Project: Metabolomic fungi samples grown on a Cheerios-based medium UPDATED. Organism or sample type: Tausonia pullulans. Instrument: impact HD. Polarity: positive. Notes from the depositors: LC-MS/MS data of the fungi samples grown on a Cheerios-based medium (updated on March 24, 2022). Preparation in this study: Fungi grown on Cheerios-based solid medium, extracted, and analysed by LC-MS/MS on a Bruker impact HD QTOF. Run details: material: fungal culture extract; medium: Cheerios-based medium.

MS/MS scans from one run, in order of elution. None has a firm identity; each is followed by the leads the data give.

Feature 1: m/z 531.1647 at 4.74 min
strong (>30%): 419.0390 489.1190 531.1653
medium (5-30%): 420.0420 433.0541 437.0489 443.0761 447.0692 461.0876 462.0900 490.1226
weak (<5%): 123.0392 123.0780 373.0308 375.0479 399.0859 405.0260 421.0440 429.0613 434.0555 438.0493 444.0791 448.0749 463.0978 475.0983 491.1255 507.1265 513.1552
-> Tentative formulas, best first: C16H36O17P+, score 0.33. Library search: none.

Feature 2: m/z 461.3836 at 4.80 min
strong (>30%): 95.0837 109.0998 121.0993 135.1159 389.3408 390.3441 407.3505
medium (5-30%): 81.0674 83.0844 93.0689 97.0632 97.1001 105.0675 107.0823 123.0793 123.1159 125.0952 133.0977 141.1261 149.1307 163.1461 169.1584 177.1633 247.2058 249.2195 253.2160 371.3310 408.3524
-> Likely formula C26H52O6 ([M+H]+, ion C26H53O6+).
Candidates for C26H52O6 [M+H]+, with the chance of each: 2,16,17,21-tetrahydroxyhexacosanoic acid, CCCCCC(O)CCCC(O)C(O)CCCCCCCCCCCCCC(O)C(=O)O: 11%; [1,2,2,3,3-pentakis(hydroxymethyl)cycloicosyl]methanol, OCC1(CO)CCCCCCCCCCCCCCCCCC(CO)(CO)C1(CO)CO: 3%; none of these: 86%
Peaks: m/z 249.2195 C17H29O+; m/z 163.1461 C12H19+; m/z 149.1307 C11H17+; m/z 141.1261 C9H17O+; m/z 135.1159 C10H15+; m/z 125.0952 C8H13O+; m/z 123.1159 C9H15+; m/z 123.0793 C8H11O+; m/z 121.0993 C9H13+; m/z 109.0998 C8H13+; m/z 97.1001 C7H13+; m/z 97.0632 C6H9O+; m/z 95.0837 C7H11+; m/z 93.0689 C7H9+; m/z 83.0844 C6H11+

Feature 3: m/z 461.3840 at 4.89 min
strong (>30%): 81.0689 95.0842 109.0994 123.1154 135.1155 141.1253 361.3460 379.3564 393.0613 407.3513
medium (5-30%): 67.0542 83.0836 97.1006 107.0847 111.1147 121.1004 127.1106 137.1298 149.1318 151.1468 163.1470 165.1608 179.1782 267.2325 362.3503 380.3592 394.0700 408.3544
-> Likely formula C26H52O6 ([M+H]+, ion C26H53O6+). A better scan would help confirm this.
Peaks: m/z 179.1782 C13H23+; m/z 163.1470 C12H19+; m/z 151.1468 C11H19+; m/z 149.1318 C11H17+; m/z 141.1253 C9H17O+; m/z 135.1155 C10H15+; m/z 127.1106 C8H15O+; m/z 123.1154 C9H15+; m/z 121.1004 C9H13+; m/z 109.0994 C8H13+; m/z 107.0847 C8H11+; m/z 97.1006 C7H13+; m/z 95.0842 C7H11+; m/z 81.0689 C6H9+; m/z 67.0542 C5H7+

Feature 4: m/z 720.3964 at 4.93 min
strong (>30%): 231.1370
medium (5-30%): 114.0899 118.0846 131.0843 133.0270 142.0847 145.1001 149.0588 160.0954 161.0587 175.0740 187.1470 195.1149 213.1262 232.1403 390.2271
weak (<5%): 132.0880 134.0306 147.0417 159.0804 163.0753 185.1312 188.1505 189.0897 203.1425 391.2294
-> Small ions: 160.0954 C7H14NO3+, 145.1001 C11H13+, 131.0843 C10H11+, 118.0846 C5H12NO2+. No formula scored well. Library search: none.

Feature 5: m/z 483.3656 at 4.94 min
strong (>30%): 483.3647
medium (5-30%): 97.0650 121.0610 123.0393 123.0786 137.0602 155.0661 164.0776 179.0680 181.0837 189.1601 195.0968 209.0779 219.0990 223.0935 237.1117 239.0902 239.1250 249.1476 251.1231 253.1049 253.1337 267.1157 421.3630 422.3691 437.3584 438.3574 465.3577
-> Losses from the precursor: CH2O2 to 437.3584. No formula scored well. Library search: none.

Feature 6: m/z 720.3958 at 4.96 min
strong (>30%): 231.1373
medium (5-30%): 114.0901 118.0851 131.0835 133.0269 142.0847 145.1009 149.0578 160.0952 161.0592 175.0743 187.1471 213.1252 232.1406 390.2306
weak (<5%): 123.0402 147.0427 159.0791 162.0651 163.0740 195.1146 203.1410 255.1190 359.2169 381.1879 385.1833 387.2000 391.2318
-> Small ions: 160.0952 C7H14NO3+, 131.0835 C10H11+, 118.0851 C5H12NO2+. No formula scored well. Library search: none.

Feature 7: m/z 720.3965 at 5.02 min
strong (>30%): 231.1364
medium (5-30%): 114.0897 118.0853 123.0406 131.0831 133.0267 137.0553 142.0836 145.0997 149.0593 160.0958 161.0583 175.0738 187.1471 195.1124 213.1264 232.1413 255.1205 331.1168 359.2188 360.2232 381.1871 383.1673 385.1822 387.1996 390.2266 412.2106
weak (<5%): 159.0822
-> Small ions: 160.0958 C7H14NO3+, 145.0997 C11H13+, 118.0853 C5H12NO2+. No formula scored well. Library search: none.

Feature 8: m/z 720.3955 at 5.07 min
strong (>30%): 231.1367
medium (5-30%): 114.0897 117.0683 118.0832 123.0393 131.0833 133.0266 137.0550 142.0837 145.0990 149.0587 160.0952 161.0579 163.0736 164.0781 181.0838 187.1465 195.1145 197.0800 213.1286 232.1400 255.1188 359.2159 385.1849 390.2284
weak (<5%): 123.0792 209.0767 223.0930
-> Small ions: 160.0952 C7H14NO3+, 145.0990 C11H13+, 117.0683 C9H9+. No formula scored well. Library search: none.

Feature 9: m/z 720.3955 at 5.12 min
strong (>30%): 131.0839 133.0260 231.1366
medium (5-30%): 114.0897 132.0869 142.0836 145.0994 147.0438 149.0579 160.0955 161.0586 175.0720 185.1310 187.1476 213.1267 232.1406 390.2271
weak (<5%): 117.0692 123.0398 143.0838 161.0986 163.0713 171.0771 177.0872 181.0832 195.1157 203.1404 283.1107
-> Small ions: 160.0955 C7H14NO3+, 145.0994 C11H13+, 131.0839 C10H11+. No formula scored well. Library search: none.

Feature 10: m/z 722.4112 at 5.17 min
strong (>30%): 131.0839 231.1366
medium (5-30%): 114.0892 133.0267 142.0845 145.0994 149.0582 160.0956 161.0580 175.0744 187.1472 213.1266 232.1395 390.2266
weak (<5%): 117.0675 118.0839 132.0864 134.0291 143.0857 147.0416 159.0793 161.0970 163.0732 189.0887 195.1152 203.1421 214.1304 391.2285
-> Small ions: 160.0956 C7H14NO3+, 145.0994 C11H13+, 131.0839 C10H11+. No formula scored well. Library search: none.

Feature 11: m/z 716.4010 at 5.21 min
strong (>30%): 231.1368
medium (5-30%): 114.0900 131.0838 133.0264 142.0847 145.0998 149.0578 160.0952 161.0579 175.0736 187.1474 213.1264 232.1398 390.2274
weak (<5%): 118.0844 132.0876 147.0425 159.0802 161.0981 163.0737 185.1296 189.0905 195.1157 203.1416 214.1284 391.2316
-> Small ions: 160.0952 C7H14NO3+, 145.0998 C11H13+, 131.0838 C10H11+. No formula scored well. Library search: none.

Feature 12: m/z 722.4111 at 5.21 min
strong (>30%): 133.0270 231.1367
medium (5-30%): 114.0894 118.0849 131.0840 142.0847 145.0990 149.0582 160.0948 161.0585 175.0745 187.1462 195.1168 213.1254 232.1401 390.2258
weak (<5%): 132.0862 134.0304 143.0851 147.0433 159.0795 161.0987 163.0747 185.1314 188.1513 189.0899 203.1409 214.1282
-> Small ions: 145.0990 C11H13+, 131.0840 C10H11+, 118.0849 C5H12NO2+. No formula scored well. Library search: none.

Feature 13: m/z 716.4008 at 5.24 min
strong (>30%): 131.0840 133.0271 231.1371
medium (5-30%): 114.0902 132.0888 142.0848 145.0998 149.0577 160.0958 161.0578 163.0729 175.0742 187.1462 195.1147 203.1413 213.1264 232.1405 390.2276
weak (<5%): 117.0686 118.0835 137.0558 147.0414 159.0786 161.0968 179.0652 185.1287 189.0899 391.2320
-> Small ions: 160.0958 C7H14NO3+, 145.0998 C11H13+, 142.0848 C7H12NO2+, 131.0840 C10H11+, 114.0902 C6H12NO+. No formula scored well. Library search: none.

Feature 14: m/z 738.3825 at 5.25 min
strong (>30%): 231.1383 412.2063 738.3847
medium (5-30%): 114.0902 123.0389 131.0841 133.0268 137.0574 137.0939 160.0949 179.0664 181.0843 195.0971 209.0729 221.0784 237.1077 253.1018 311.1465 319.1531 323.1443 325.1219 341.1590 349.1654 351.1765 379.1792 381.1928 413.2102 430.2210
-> Small ions: 131.0841 C10H11+, 114.0902 C6H12NO+. No formula scored well. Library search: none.

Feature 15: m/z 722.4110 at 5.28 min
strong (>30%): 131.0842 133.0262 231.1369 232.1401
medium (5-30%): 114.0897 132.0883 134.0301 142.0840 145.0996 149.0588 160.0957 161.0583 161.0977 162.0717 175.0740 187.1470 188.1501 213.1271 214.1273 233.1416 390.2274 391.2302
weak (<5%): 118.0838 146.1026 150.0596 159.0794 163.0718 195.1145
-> Small ions: 160.0957 C7H14NO3+, 145.0996 C11H13+, 131.0842 C10H11+. No formula scored well. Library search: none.

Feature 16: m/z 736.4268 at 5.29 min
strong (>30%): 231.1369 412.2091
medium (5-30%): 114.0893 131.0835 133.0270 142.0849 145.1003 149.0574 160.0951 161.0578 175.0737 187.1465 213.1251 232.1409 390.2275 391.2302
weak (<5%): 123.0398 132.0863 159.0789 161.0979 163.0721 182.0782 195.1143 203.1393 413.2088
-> Small ions: 145.1003 C11H13+, 142.0849 C7H12NO2+, 131.0835 C10H11+. No formula scored well. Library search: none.

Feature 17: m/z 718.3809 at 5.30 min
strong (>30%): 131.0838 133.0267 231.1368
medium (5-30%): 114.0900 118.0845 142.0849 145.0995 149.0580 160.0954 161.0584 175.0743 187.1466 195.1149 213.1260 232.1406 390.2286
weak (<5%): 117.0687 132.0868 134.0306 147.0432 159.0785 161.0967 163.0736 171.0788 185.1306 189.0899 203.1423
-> Small ions: 160.0954 C7H14NO3+, 145.0995 C11H13+, 142.0849 C7H12NO2+, 131.0838 C10H11+, 118.0845 C5H12NO2+. No formula scored well. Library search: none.

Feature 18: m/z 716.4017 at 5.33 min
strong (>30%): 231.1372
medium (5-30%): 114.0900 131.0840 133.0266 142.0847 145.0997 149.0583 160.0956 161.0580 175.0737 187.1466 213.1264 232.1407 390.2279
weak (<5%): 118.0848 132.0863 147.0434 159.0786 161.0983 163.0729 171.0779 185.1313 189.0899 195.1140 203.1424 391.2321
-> Small ions: 160.0956 C7H14NO3+, 145.0997 C11H13+, 131.0840 C10H11+. No formula scored well. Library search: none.

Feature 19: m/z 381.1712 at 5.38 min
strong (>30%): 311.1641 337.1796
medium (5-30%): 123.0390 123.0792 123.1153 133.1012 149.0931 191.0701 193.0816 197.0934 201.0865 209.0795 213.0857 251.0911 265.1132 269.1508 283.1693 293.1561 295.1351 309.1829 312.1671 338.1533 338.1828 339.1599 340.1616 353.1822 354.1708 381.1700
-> Reads as metal adduct ion.
